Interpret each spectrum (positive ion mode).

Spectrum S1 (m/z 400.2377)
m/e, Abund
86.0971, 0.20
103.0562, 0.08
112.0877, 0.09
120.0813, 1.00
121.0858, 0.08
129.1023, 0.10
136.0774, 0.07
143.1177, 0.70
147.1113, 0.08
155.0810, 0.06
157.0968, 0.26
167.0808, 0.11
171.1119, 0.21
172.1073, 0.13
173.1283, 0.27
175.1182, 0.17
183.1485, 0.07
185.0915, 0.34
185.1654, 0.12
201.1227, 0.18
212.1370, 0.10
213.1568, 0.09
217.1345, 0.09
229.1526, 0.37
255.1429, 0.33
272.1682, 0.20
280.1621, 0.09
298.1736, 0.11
Fragments with one fitting formula: 120.0813 C8H10N+, 86.0971 C5H12N+. Commonly read as 120.0813 (phenylalanine immonium), 86.0971 (leucine or isoleucine immonium), though other structures fit. Retention 3.5 min.

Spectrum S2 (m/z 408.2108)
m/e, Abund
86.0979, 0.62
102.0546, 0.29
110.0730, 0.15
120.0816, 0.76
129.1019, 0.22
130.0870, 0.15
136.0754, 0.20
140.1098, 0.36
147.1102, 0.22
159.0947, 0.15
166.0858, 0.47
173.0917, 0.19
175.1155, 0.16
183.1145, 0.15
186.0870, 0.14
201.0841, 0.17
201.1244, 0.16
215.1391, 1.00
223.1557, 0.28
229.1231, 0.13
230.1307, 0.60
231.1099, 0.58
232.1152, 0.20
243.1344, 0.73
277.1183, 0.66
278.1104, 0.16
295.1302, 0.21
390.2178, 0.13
Best ion formula, uncertain: C20H30N3O6+. (p = 0.61). Retention 3.5 min.
Candidates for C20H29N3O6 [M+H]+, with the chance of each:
  20% Glu-Ile-Phe, CCC(C)C(NC(=O)C(N)CCC(=O)O)C(=O)NC(Cc1ccccc1)C(=O)O
  10% Leu-Glu-Phe, CC(C)CC(N)C(=O)NC(CCC(=O)O)C(=O)NC(Cc1ccccc1)C(=O)O
  8% Ile-Glu-Phe, CCC(C)C(N)C(=O)NC(CCC(=O)O)C(=O)NC(Cc1ccccc1)C(=O)O
  4% Glu-Leu-Phe, CC(C)CC(NC(=O)C(N)CCC(=O)O)C(=O)NC(Cc1ccccc1)C(=O)O
  58% none of these
Peak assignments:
  102.0546: C4H8NO2+
  120.0816: C8H10N+
  129.1019: C6H13N2O+
  130.0870: C6H12NO2+
  136.0754: C8H10NO+
  166.0858: C9H12NO2+
  173.0917: C7H13N2O3+
  186.0870: C7H12N3O3+
  201.1244: C9H17N2O3+
  215.1391: C10H19N2O3+
  223.1557: C10H23O5+
  229.1231: C15H17O2+
  230.1307: C15H18O2+•
  243.1344: C11H19N2O4+
  277.1183: C14H17N2O4+
  295.1302: C14H19N2O5+

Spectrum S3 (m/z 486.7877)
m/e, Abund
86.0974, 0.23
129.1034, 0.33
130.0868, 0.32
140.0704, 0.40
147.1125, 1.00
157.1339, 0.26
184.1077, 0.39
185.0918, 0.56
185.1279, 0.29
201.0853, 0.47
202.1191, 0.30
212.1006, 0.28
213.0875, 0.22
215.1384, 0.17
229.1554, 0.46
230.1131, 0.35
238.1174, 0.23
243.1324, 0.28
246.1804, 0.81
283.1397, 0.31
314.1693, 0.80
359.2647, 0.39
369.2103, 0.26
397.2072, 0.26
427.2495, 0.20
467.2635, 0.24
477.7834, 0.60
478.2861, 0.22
Fragments with one fitting formula: 157.1339 C8H17N2O+, 147.1125 C6H15N2O2+, 130.0868 C6H12NO2+, 86.0974 C5H12N+. Commonly read as 86.0974 (leucine or isoleucine immonium), though other structures fit. Retention 3.5 min.

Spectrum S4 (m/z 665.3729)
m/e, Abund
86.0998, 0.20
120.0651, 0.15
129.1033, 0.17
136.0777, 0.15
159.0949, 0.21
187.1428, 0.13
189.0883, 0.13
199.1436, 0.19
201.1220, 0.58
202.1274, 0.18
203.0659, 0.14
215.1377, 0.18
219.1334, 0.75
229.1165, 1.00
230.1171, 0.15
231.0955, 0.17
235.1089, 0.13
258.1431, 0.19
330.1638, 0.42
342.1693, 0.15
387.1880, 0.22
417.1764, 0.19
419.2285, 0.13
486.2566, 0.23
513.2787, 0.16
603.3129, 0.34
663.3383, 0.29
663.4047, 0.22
Fragments with one fitting formula: 129.1033 C6H13N2O+, 120.0651 C4H10NO3+. Retention 3.6 min.

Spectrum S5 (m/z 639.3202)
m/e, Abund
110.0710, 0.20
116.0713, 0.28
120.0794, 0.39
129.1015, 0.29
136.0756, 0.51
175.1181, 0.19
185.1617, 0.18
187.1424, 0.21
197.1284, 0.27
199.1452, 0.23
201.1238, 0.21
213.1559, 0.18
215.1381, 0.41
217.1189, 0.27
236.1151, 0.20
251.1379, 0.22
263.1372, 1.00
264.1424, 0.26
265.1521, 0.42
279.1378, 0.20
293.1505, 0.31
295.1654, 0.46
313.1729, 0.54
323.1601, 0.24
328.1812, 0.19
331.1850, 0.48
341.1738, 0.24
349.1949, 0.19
C30H47N4O11+; most likely C30H46N4O11 as [M+H]+. No structure assigned. (p = 0.77). Retention 3.6 min.
Candidates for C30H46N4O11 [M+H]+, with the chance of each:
  9% CC(C)CC(NC(=O)C(NCC(=O)C(O)C(O)C(O)CO)C(C)O)C(=O)NC(Cc1ccccc1)C(=O)N1CCCC1C(=O)O (in silico)
  9% CCC(C)C(NC(=O)C(NCC(=O)C(O)C(O)C(O)CO)C(C)O)C(=O)NC(Cc1ccccc1)C(=O)N1CCCC1C(=O)O (in silico)
  82% none of these
Peak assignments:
  110.0710: C5H8N3+
  116.0713: C5H10NO2+
  129.1015: C6H13N2O+
  136.0756: C8H10NO+
  197.1284: C10H17N2O2+
  199.1452: C10H19N2O2+
  201.1238: C9H17N2O3+
  217.1189: C9H17N2O4+
  236.1151: C12H16N2O3+•
  265.1521: C9H21N4O5+
  279.1378: C19H19O2+
  293.1505: C15H21N2O4+
  295.1654: C15H23N2O4+
  313.1729: C10H25N4O7+
  323.1601: C16H23N2O5+
  328.1812: C22H22N3+
  349.1949: C27H25+

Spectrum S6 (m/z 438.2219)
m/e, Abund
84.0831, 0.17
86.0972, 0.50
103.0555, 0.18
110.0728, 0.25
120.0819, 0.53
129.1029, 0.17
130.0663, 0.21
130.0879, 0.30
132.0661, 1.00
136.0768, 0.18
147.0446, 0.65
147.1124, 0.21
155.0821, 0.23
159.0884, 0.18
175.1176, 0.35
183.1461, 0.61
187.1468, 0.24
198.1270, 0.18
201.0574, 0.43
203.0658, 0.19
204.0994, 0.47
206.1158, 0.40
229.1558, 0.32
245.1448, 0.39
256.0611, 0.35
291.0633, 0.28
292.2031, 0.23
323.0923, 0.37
Fragments with one fitting formula: 147.1124 C6H15N2O2+, 136.0768 C8H10NO+, 132.0661 C5H10NO3+, 129.1029 C6H13N2O+, 86.0972 C5H12N+. Commonly read as 136.0768 (tyrosine immonium), 86.0972 (leucine or isoleucine immonium), though other structures fit. Retention 3.6 min.

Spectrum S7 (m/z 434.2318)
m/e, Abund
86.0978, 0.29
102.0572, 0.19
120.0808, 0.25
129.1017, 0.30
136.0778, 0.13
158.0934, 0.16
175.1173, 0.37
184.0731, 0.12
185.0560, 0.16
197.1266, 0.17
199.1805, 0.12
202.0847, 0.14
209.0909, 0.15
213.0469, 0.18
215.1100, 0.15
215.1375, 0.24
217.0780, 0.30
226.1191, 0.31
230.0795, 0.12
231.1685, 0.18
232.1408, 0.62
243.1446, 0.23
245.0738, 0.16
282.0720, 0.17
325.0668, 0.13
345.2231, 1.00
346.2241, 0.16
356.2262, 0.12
Fragments with one fitting formula: 120.0808 C8H10N+. Commonly read as 120.0808 (phenylalanine immonium), though other structures fit. Retention 3.6 min.

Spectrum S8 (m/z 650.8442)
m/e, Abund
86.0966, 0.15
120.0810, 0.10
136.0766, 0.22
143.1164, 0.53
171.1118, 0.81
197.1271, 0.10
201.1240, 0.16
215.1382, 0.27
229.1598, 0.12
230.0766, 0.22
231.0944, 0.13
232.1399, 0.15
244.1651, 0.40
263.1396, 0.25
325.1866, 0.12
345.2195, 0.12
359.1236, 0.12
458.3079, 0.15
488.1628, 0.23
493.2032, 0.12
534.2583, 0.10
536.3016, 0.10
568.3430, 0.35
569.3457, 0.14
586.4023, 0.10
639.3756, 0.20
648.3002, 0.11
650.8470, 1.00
Fragments with one fitting formula: 136.0766 C8H10NO+, 120.0810 C8H10N+, 86.0966 C5H12N+. Commonly read as 136.0766 (tyrosine immonium), 86.0966 (leucine or isoleucine immonium), though other structures fit. Retention 3.6 min.

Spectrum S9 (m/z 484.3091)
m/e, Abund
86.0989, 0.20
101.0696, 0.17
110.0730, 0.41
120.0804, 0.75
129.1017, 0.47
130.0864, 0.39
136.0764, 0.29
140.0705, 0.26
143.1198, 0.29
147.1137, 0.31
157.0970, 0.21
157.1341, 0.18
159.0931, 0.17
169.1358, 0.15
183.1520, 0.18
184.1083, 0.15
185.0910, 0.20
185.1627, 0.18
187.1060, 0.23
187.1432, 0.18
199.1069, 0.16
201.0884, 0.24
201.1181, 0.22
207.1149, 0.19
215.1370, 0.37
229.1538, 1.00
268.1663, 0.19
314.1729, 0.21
Fragments with one fitting formula: 157.1341 C8H17N2O+, 136.0764 C8H10NO+, 120.0804 C8H10N+. Commonly read as 136.0764 (tyrosine immonium), 120.0804 (phenylalanine immonium), though other structures fit. Retention 3.6 min.

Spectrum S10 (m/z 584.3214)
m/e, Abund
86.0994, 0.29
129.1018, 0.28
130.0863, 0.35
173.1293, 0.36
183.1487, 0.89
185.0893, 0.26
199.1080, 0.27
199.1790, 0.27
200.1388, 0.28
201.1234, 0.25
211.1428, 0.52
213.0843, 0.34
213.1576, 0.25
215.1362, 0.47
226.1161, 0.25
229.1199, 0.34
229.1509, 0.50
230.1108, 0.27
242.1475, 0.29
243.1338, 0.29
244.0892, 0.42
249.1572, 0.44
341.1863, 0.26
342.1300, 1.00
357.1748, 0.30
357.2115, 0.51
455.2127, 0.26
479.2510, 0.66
Not annotated. Retention 3.6 min.

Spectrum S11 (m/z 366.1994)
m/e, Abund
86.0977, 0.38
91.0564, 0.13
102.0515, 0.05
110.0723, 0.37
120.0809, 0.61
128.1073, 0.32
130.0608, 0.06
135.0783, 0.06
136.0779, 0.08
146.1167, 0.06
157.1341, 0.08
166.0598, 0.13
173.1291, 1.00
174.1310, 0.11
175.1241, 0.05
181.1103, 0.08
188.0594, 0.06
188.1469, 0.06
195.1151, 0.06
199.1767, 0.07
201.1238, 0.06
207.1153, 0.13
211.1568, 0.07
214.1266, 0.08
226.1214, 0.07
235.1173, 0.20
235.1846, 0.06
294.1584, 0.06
C18H28N3O5+; most likely C18H27N3O5 as [M+H]+. No structure assigned. (p = 0.77). Retention 3.6 min.
Candidates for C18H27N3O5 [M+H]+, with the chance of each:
  15% Ser-Leu-Phe, CC(C)CC(NC(=O)C(N)CO)C(=O)NC(Cc1ccccc1)C(=O)O
  15% Leu-Ser-Phe, CC(C)CC(N)C(=O)NC(CO)C(=O)NC(Cc1ccccc1)C(=O)O
  7% Ser-Ile-Phe, CCC(C)C(NC(=O)C(N)CO)C(=O)NC(Cc1ccccc1)C(=O)O
  6% Leu-Phe-Ser, CC(C)CC(N)C(=O)NC(Cc1ccccc1)C(=O)NC(CO)C(=O)O
  5% Ser-Phe-Leu, CC(C)CC(NC(=O)C(Cc1ccccc1)NC(=O)C(N)CO)C(=O)O
  52% none of these
Peak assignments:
  110.0723: C5H8N3+
  120.0809: C8H10N+
  128.1073: C7H14NO+
  130.0608: C4H8N3O2+
  157.1341: C8H17N2O+
  173.1291: C8H17N2O2+
  175.1241: C11H15N2+
  201.1238: C9H17N2O3+

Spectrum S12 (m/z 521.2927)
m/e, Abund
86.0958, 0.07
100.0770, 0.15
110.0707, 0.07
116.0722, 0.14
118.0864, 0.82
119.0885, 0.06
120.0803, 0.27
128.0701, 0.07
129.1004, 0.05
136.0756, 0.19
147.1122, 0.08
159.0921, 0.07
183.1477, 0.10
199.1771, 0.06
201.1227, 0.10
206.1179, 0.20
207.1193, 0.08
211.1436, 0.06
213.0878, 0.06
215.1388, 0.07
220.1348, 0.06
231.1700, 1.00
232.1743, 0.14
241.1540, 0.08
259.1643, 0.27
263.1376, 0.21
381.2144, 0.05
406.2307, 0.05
Best ion formula, uncertain: C26H41N4O7+. (p = 0.66). Retention 3.6 min.
Peak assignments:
  86.0958: C5H12N+
  110.0707: C5H8N3+
  118.0864: C5H12NO2+
  120.0803: C8H10N+
  128.0701: C6H10NO2+
  136.0756: C8H10NO+
  147.1122: C6H15N2O2+
  159.0921: C10H11N2+
  201.1227: C9H17N2O3+
  206.1179: C12H16NO2+
  211.1436: C11H19N2O2+
  213.0878: C9H13N2O4+
  215.1388: C10H19N2O3+
  220.1348: C13H18NO2+
  231.1700: C11H23N2O3+
  241.1540: C12H21N2O3+
  259.1643: C12H23N2O4+
  381.2144: C18H29N4O5+

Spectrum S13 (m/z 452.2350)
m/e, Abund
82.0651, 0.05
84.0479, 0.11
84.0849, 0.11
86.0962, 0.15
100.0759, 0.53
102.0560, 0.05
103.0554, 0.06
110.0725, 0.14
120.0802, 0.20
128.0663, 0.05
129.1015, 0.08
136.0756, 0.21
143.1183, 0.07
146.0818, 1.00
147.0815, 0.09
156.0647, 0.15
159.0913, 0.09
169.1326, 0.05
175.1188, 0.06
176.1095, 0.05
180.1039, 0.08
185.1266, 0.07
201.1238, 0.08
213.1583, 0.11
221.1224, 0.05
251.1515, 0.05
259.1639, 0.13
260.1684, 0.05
Best ion formula, uncertain: C22H34N3O7+. A better scan would help confirm this. (p = 0.78). Retention 3.6 min.
Peak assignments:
  82.0651: C5H8N+
  86.0962: C5H12N+
  100.0759: C5H10NO+
  102.0560: C4H8NO2+
  120.0802: C8H10N+
  129.1015: C6H13N2O+
  136.0756: C8H10NO+
  143.1183: C7H15N2O+
  146.0818: C6H12NO3+
  147.0815: C10H11O+
  159.0913: C10H11N2+
  201.1238: C9H17N2O3+

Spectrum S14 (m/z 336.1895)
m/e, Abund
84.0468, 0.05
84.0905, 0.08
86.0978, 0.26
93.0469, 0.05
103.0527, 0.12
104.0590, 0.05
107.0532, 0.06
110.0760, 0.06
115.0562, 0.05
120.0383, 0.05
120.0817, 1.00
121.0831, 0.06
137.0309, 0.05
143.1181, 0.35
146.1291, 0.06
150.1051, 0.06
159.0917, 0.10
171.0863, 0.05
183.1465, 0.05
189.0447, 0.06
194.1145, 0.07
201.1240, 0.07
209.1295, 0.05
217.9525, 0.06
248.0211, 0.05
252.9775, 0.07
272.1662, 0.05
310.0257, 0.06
C17H26N3O4+; most likely C17H25N3O4 as [M+H]+. No structure assigned. (p = 0.79). Retention 3.6 min.
Candidates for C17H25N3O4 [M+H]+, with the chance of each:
  20% Gly-Leu-Phe, CC(C)CC(NC(=O)CN)C(=O)NC(Cc1ccccc1)C(=O)O
  9% Phe-Gly-Ile, CCC(C)C(NC(=O)CNC(=O)C(N)Cc1ccccc1)C(=O)O
  7% Leu-Gly-Phe, CC(C)CC(N)C(=O)NCC(=O)NC(Cc1ccccc1)C(=O)O
  7% Phe-Ile-Gly, CCC(C)C(NC(=O)C(N)Cc1ccccc1)C(=O)NCC(=O)O
  5% Leu-Phe-Gly, CC(C)CC(N)C(=O)NC(Cc1ccccc1)C(=O)NCC(=O)O
  52% none of these
Peak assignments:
  120.0817: C8H10N+
  143.1181: C7H15N2O+
  146.1291: C6H16N3O+
  159.0917: C10H11N2+
  194.1145: C6H16N3O4+
  201.1240: C9H17N2O3+
  209.1295: C11H17N2O2+

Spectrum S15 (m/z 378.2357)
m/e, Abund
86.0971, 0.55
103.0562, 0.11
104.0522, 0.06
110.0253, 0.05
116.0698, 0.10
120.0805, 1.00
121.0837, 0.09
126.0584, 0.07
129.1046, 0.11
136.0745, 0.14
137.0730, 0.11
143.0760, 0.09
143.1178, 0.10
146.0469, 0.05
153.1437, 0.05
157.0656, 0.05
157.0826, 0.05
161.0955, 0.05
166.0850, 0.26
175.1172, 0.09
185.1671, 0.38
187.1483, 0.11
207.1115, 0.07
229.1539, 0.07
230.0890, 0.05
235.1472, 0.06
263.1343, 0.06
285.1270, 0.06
[M+H]+ of C20H31N3O4; a weak lead is Leu-Val-Phe, CC(C)CC(N)C(=O)NC(C(=O)NC(Cc1ccccc1)C(=O)O)C(C)C or something close to it. (p = 0.50). Retention 3.6 min.
Candidates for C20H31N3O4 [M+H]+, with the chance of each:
  21% Leu-Val-Phe, CC(C)CC(N)C(=O)NC(C(=O)NC(Cc1ccccc1)C(=O)O)C(C)C
  9% Val-Leu-Phe, CC(C)CC(NC(=O)C(N)C(C)C)C(=O)NC(Cc1ccccc1)C(=O)O
  8% Ile-Val-Phe, CCC(C)C(N)C(=O)NC(C(=O)NC(Cc1ccccc1)C(=O)O)C(C)C
  6% Val-Ile-Phe, CCC(C)C(NC(=O)C(N)C(C)C)C(=O)NC(Cc1ccccc1)C(=O)O
  56% none of these
Peak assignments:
  86.0971: C5H12N+
  116.0698: C5H10NO2+
  120.0805: C8H10N+
  143.1178: C7H15N2O+
  157.0656: C11H9O+
  187.1483: C14H19+
  229.1539: C11H21N2O3+

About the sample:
Organism: Mus musculus
MS platform: maXis 4G
Study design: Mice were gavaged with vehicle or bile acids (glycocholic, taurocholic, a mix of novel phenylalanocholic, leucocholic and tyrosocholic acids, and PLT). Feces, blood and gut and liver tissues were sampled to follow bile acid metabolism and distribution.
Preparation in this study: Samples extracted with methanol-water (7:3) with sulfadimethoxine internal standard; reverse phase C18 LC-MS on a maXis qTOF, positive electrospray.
Treatment: vehicle
Extract: methanol-water (7:3)
Material: caecum
Project: Bile acids gavage experiment
